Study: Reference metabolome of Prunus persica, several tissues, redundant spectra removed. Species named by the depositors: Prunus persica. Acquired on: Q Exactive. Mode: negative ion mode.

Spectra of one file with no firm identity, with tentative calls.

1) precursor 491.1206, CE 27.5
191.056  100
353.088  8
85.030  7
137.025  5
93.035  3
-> Ranked ion formulas (unconfirmed): C23H23O12- (100% of fragment height). Top candidate: [M-H]- of C23H24O12. Assuming C23H23O12-: fragments: 353.088 C16H17O9-, 191.056 C7H11O6-, 137.025 C7H5O3-, 85.030 C4H5O2-.

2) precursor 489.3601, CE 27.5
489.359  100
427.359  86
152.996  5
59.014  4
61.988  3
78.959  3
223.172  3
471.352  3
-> Ranked ion formulas (unconfirmed): C30H49O5- (37% of fragment height).

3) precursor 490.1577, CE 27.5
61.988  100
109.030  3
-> Ranked ion formulas (unconfirmed): C20H28NO13- (90% of fragment height).

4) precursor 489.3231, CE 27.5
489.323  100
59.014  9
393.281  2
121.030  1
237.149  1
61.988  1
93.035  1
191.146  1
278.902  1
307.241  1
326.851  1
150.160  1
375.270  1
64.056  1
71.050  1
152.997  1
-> Low-mass fragments fit 93.035 C6H5O-, 71.050 C4H7O-, 59.014 C2H3O2-.

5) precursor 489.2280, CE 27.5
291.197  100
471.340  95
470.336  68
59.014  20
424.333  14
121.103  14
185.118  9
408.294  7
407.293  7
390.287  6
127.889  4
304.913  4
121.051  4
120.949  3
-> Low-mass fragments fit 121.103 C9H13-, 59.014 C2H3O2-.

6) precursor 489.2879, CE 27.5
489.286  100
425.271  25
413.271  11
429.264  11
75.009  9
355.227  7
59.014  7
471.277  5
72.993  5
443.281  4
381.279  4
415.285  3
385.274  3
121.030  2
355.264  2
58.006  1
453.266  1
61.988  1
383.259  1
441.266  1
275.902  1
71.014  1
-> Losses from the precursor: H2O to 471.277. Low-mass fragments fit 75.009 C2H3O3-, 72.993 C2HO3-, 59.014 C2H3O2-.

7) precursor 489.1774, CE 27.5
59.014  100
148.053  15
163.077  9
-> Ranked ion formulas (unconfirmed): C25H29O10- (100% of fragment height). Top candidate: [M-H]- of C25H30O10. Assuming C25H29O10-: peaks explained: 163.077 C10H11O2-, 59.014 C2H3O2-.

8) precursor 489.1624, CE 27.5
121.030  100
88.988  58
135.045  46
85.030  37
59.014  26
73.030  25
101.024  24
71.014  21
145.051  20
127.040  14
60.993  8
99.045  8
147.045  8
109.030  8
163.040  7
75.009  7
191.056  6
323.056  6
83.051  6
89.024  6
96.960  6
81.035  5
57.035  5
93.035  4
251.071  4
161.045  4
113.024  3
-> Ranked ion formulas (unconfirmed): C21H29O13- (97% of fragment height); C22H25N4O9- (100% of fragment height). Assuming C21H29O13-: assigned ions: 251.071 C16H11O3-, 191.056 C7H11O6-, 163.040 C9H7O3-, 147.045 C9H7O2-, 145.051 C6H9O4-, 135.045 C8H7O2-, 127.040 C6H7O3-, 121.030 C7H5O2-, 109.030 C6H5O2-, 101.024 C4H5O3-, 99.045 C5H7O2-, 93.035 C6H5O-, 89.024 C3H5O3-, 88.988 C2HO4-, 85.030 C4H5O2-, 83.051 C5H7O-, 81.035 C5H5O-, 75.009 C2H3O3-, 73.030 C3H5O2-, 71.014 C3H3O2-, 60.993 CHO3-, 59.014 C2H3O2-, 57.035 C3H5O-.

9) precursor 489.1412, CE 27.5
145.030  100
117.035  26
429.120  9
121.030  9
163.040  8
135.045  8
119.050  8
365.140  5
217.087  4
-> Ranked ion formulas (unconfirmed): C24H25O11- (100% of fragment height); C25H29O6S2- (100% of fragment height). Top candidate: [M-H]- of C24H26O11. Assuming C24H25O11-: peaks explained: 429.120 C22H21O9-, 365.140 C22H21O5-, 163.040 C9H7O3-, 145.030 C9H5O2-, 135.045 C8H7O2-, 121.030 C7H5O2-, 119.050 C8H7O-, 117.035 C8H5O-.

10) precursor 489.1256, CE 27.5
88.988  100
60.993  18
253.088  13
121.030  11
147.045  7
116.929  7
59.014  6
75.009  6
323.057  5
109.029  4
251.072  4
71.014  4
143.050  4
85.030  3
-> Best ion formula, uncertain: C20H25O14-.
Assigned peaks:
  m/z 59.014 C2H3O2-
  m/z 60.993 CHO3-
  m/z 75.009 C2H3O3-
  m/z 88.988 C2HO4-
  m/z 109.029 C6H5O2-
  m/z 121.030 C7H5O2-
  m/z 147.045 C9H7O2-
  m/z 253.088 C16H13O3-
  m/z 323.057 C18H11O6-

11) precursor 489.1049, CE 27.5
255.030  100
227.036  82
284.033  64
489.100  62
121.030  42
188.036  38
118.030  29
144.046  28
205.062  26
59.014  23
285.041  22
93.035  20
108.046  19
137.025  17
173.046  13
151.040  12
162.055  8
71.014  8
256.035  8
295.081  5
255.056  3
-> Low-mass fragments fit 173.046 C7H9O5-, 108.046 C6H6NO-, 93.035 C6H5O-, 71.014 C3H3O2-, 59.014 C2H3O2-. Often a marker: 93.035 (phenolate); isomers are possible.

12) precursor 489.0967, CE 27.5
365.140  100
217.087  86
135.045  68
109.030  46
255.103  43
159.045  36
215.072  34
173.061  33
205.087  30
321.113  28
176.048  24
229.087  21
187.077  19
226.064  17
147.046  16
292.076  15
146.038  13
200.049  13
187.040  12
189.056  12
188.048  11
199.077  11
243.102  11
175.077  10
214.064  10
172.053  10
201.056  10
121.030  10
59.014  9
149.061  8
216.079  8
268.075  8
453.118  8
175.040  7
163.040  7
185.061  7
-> Likely formula C24H22O9 ([M+Cl]-, ion C24H22ClO9-).
Assigned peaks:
  m/z 59.014 C2H3O2-
  m/z 109.030 C6H5O2-
  m/z 121.030 C7H5O2-
  m/z 135.045 C8H7O2-
  m/z 146.038 C9H6O2-•
  m/z 147.046 C9H7O2-
  m/z 149.061 C9H9O2-
  m/z 159.045 C10H7O2-
  m/z 163.040 C9H7O3-
  m/z 173.061 C11H9O2-
  m/z 175.040 C10H7O3-
  m/z 175.077 C11H11O2-
  m/z 176.048 C10H8O3-•
  m/z 185.061 C12H9O2-
  m/z 187.040 C11H7O3-
  m/z 187.077 C12H11O2-
  m/z 188.048 C11H8O3-•
  m/z 189.056 C11H9O3-
  m/z 199.077 C13H11O2-
  m/z 200.049 C12H8O3-•
  m/z 201.056 C12H9O3-
  m/z 205.087 C12H13O3-
  m/z 214.064 C13H10O3-•
  m/z 215.072 C13H11O3-
  m/z 217.087 C13H13O3-
  m/z 226.064 C14H10O3-•
  m/z 229.087 C14H13O3-
  m/z 243.102 C15H15O3-
  m/z 255.103 C16H15O3-
  m/z 321.113 C20H17O4-
  m/z 365.140 C22H21O5-

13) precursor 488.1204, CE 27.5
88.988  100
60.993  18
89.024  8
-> Ranked ion formulas (unconfirmed): C23H22NO11- (95% of fragment height); C24H26NO6S2- (95% of fragment height). Top candidate: [M-H]- of C23H23NO11. Assuming C23H22NO11-: peaks explained: 89.024 C3H5O3-, 88.988 C2HO4-, 60.993 CHO3-.

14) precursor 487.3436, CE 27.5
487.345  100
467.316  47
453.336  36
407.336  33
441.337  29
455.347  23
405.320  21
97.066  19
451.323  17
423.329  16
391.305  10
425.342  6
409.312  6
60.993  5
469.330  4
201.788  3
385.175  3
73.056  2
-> The ion is C30H47O5-.

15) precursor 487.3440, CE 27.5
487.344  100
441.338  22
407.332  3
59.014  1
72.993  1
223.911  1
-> Best ion formula, uncertain: C30H47O5-.
Assigned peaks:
  m/z 59.014 C2H3O2-
  m/z 72.993 C2HO3-
  m/z 407.332 C29H43O- loss of CH4O4
  m/z 441.338 C29H45O3- loss of CH2O2
  m/z 487.344 C30H47O5- precursor
